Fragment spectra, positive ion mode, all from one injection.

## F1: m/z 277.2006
(59.050 10000) "C3H7O+"
(57.070 2230) "C4H9+"
(81.070 1163) "C6H9+ (C8H20O5 lost)"
(95.085 1089) "C7H11+ (C7H18O5 lost)"
(93.070 981) "C7H9+ (C7H20O5 lost)"
(121.101 954) "C9H13+ (C5H16O5 lost)"
(87.044 920) "C4H7O2+ (C10H22O3 lost)"
(84.960 892)
(230.881 822)
(67.055 730) "C5H7+"
Interpretation: Ion formula probably C14H29O5+. Observed at 344 s.

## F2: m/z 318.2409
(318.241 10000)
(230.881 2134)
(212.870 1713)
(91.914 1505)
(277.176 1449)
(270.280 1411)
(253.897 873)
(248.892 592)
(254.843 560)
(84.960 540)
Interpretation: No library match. Formula: undetermined. Observed at 345 s.

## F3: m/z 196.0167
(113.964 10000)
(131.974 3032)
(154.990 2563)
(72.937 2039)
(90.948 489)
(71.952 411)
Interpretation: Likely inorganic or metal-containing ion. Observed at 347 s.

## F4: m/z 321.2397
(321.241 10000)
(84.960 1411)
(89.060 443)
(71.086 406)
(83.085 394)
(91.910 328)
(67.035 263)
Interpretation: Ion formula probably C18H34NaO3+. This scan alone may not settle the call. Observed at 349 s.

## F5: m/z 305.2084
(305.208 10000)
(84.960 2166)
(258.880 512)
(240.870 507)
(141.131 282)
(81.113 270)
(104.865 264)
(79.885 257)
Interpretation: The ion is C17H30NaO3+. This ion alone may not settle the call. Observed at 349 s.

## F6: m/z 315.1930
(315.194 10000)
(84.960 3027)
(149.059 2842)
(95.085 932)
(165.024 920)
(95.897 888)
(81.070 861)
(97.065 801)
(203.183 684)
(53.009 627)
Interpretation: The ion is C18H28NaO3+. This ion alone may not settle the call. Observed at 350 s.

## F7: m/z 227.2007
(227.201 10000) "C14H27O2+ (precursor)"
(95.086 9512) "C7H11+ (C7H16O2 lost)"
(109.101 6201) "C8H13+ (C6H14O2 lost)"
(81.070 5615) "C6H9+ (C8H18O2 lost)"
(163.940 5264)
(69.070 4343) "C5H9+ (C9H18O2 lost)"
(191.179 4143) "C14H23+ (2 H2O lost)"
(135.117 3879)
(181.951 3379)
(186.956 3328)
Interpretation: C14H27O2+; most likely C14H26O2 as [M+H]+. No structure assigned. Observed at 351 s.
Structure candidates for C14H26O2 [M+H]+, most likely first: oxacyclopentadecan-8-one, O=C1CCCCCCCOCCCCCC1 (0.06) | 14-hydroxytetradec-9-en-2-one, CC(=O)CCCCCCC=CCCCCO (0.05) | tetradeca-5,9-diene-1,14-diol, OCCCCC=CCCC=CCCCCO (0.04) | other (0.85)

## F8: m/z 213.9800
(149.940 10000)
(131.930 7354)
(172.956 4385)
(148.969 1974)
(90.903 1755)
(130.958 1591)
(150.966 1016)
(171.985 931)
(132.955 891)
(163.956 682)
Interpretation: Likely inorganic or metal-containing ion. Observed at 352 s.

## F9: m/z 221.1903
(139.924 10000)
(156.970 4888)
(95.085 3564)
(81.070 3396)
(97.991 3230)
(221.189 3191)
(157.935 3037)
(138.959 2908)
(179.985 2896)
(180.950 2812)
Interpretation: C15H25O+; most likely C15H24O as [M+H]+. No structure assigned. Some main peaks are unassigned, so the spectrum may be mixed. Observed at 353 s.

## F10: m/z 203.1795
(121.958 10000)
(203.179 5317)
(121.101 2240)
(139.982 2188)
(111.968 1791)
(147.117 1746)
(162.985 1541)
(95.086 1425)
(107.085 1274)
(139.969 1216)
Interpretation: The ion is C15H23+. Some main peaks are unassigned, so the spectrum may be mixed. Observed at 354 s.

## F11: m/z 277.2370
(89.060 10000)
(71.086 4727) "C5H11+"
(85.101 2478) "C6H13+ (C9H20O4 lost)"
(151.097 2257) "C6H15O4+ (C9H18 lost)"
(57.070 2238) "C4H9+"
(95.085 1526) "C7H11+ (C8H22O4 lost)"
(133.086 1332)
(81.070 1272) "C6H9+ (C9H24O4 lost)"
(93.070 1179) "C7H9+ (C8H24O4 lost)"
(123.080 1164) "C8H11O+ (C7H22O3 lost)"
Interpretation: Tentatively 2-[2-(2-nonoxyethoxy)ethoxy]ethanol, CCCCCCCCCOCCOCCOCCO (C15H32O4, [M+H]+). Observed at 354 s.
Structure candidates for C15H32O4 [M+H]+, most likely first: 2-[2-(2-nonoxyethoxy)ethoxy]ethanol, CCCCCCCCCOCCOCCOCCO (0.55) | other (0.45)

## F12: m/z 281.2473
(133.065 10000)
(95.086 2676) "C7H11+ (C11H22O2 lost)"
(81.070 1873) "C6H9+"
(109.101 1490) "C8H13+ (C10H20O2 lost)"
(69.070 1139) "C5H9+"
(121.101 1078) "C9H13+ (C9H20O2 lost)"
(107.085 1069) "C8H11+ (C10H22O2 lost)"
(67.055 1061) "C5H7+"
(281.247 994) "C18H33O2+ (precursor)"
(57.070 911) "C4H9+"
Interpretation: The ion is C18H33O2+. Observed at 357 s.

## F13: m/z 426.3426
(89.060 10000) "C4H9O2+"
(69.034 8701) "C4H5O+"
(129.055 4651) "C6H9O3+"
(71.086 4622) "C5H11+"
(95.085 4358) "C7H11+"
(133.086 4219) "C6H13O3+"
(81.070 3755) "C6H9+"
(83.086 3411) "C6H11+"
(57.070 3147) "C4H9+"
(97.101 2837) "C7H13+"
Interpretation: [M+NH4]+ of C21H44O7; a weak lead is CCCCCCCCCOCCOCCOCCOCCOCCOCCO or something close to it. Observed at 357 s.
Structure candidates for C21H44O7 [M+NH4]+, most likely first: CCCCCCCCCOCCOCCOCCOCCOCCOCCO (0.41) | CCC(C)CCCCCOCCOCCOCCOCCOCCOCCO (in silico) (0.03) | other (0.56)

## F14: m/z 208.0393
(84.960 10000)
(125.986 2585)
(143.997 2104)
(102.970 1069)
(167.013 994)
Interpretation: Probably not a sample metabolite as such: calcium adduct ion, CaC7H10N3O2+. Observed at 357 s.

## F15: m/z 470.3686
(89.060 10000) "C4H9O2+"
(133.086 4897) "C6H13O3+"
(71.086 2769) "C5H11+"
(57.070 1353) "C4H9+"
(177.112 1145) "C8H17O4+"
(85.101 1120) "C6H13+"
(453.344 1096) "C23H49O8+ (NH3 lost)"
(215.201 551) "C13H27O2+"
(117.091 527) "C6H13O2+"
(130.087 415)
Interpretation: [M+NH4]+ of C23H48O8; a weak lead is CCCCCCCCCOCCOCCOCCOCCOCCOCCOCCO or something close to it. Likely class: Organooxygen compounds. Observed at 358 s.
Structure candidates for C23H48O8 [M+NH4]+, most likely first: CCCCCCCCCOCCOCCOCCOCCOCCOCCOCCO (0.41) | CCC(C)CCCCCOCCOCCOCCOCCOCCOCCOCCO (in silico) (0.03) | CC(C)CCCCCCOCCOCCOCCOCCOCCOCCOCCO (in silico) (0.03) | other (0.53)

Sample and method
Mass spectrometer: Q Exactive
Sample: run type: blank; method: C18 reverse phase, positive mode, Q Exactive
Dataset: ONR Primary - plasma
